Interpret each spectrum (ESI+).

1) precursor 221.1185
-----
<57.0693, 100> <C4H9+ (loss of C9H8O3)>
<161.0939, 83> <C11H13O+ (loss of C2H4O2)>
<137.0596, 76> <C8H9O2+ (loss of C5H8O)>
<71.0488, 73> <C4H7O+ (loss of C9H10O2)>
<179.1037, 61>
<83.0475, 42> <C5H7O+ (loss of C8H10O2)>
<55.0152, 36>
<60.9567, 35>
<175.1082, 35>
<143.0843, 34> <C11H11+ (loss of C2H6O3)>
<55.0523, 22>
<123.0409, 13>
<176.8538, 12>
<87.0441, 6> <C4H7O2+ (loss of C9H10O)>
-----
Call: Best ion formula, uncertain: C13H17O3+. Retention time: 7.6 min.
Candidates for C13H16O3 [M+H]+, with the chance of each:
10% (4-acetylphenyl) 2,2-dimethylpropanoate, CC(=O)c1ccc(OC(=O)C(C)(C)C)cc1
90% something else

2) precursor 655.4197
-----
<655.4167, 100> <precursor>
<231.1118, 21> <C13H15N2O2+>
<358.2101, 14> <C20H28N3O3+>
<156.1007, 12> <C8H14NO2+>
<544.3508, 11> <C34H46N3O3+ (loss of CH9N3O3)>
<203.1160, 11> <C12H15N2O+>
<84.0426, 6>
<239.1752, 5>
<120.0427, 4> <C7H6NO+>
<542.3294, 4> <C29H44N5O5+ (loss of C6H11NO)>
<84.0782, 4>
<346.2124, 3>
<233.1272, 3> <C13H17N2O2+>
<423.2962, 3>
-----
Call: [M+H]+ of C35H54N6O6; a weak lead is CCC(C)C1NC(=O)C(CC(C)C)NC(=O)C(C)NC(=O)C(CC(C)C)N(C)C(=O)C2CCCCN2C(=O)c2ccccc2NC1=O or something close to it. Retention time: 7.6 min.
Candidates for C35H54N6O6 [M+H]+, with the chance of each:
59% CCC(C)C1NC(=O)C(CC(C)C)NC(=O)C(C)NC(=O)C(CC(C)C)N(C)C(=O)C2CCCCN2C(=O)c2ccccc2NC1=O
4% CCC(C)C1NC(=O)C(C(C)C)NC(=O)C(C)NC(=O)C(CC(C)C)N(CC)C(=O)C2CCCCN2C(=O)c2ccccc2NC1=O
37% something else

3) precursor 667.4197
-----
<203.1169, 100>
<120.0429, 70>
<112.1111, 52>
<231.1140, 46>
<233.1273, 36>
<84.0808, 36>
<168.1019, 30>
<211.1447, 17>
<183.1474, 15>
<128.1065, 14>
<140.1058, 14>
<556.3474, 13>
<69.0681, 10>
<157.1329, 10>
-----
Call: By mass alone: 157.1329 C8H17N2O+, 128.1065 C7H14NO+, 112.1111 C7H14N+, 84.0808 C5H10N+. Formula: undetermined. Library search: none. Retention time: 7.8 min.

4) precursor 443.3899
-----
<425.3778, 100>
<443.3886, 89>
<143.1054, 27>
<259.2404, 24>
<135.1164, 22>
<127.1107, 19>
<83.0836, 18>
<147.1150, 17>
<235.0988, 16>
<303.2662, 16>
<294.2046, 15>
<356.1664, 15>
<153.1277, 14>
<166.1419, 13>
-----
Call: By mass alone: 147.1150 C11H15+, 135.1164 C10H15+. Formula: undetermined. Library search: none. Retention time: 7.8 min.

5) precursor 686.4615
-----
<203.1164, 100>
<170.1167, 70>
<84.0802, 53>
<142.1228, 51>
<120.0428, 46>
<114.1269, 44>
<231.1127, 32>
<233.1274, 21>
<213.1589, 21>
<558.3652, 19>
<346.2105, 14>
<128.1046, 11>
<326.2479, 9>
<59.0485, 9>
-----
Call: By mass alone: 170.1167 C9H16NO2+, 114.1269 C7H16N+, 84.0802 C5H10N+, 59.0485 C3H7O+. Formula: undetermined. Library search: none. Retention time: 7.9 min.

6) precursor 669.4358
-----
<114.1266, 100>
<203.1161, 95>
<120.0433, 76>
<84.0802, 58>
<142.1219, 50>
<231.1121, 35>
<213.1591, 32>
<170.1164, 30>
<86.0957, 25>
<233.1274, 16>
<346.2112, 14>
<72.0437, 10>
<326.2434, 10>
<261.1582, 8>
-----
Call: By mass alone: 142.1219 C8H16NO+, 114.1266 C7H16N+, 86.0957 C5H12N+, 84.0802 C5H10N+, 72.0437 C3H6NO+. Formula: undetermined. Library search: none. Retention time: 7.9 min.

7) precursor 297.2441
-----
<279.2321, 100>
<233.2260, 80> <C17H29+ (loss of CH2O2 + H2O)>
<135.1159, 46> <C10H15+ (loss of C8H18O3)>
<167.1412, 45> <C11H19O+ (loss of C7H14O2)>
<81.0690, 42> <C6H9+>
<109.1014, 40> <C8H13+ (loss of C10H20O3)>
<173.1322, 40>
<121.0980, 36>
<97.0642, 35> <C6H9O+>
<69.0678, 30>
<261.2184, 23> <C18H29O+ (loss of 2 H2O)>
<97.1003, 23> <C7H13+>
<181.1209, 16> <C11H17O2+ (loss of C7H16O)>
<167.1071, 10>
-----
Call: Likely formula C18H32O3 ([M+H]+, ion C18H33O3+). Retention time: 8.1 min.

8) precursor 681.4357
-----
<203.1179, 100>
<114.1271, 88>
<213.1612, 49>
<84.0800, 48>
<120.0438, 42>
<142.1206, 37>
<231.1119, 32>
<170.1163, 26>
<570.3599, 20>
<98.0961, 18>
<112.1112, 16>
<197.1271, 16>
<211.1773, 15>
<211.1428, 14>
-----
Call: By mass alone: 114.1271 C7H16N+, 112.1112 C7H14N+, 98.0961 C6H12N+, 84.0800 C5H10N+. Formula: undetermined. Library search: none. Retention time: 8.1 min.

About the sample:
Organism: Aspergillus christenseniae
Acquired on: 6545 Q-TOF LC/MS
Setting: agar plate screening
Medium: malt extract autolysate agar (Oxoid)
Strain: IBT 22043
Project: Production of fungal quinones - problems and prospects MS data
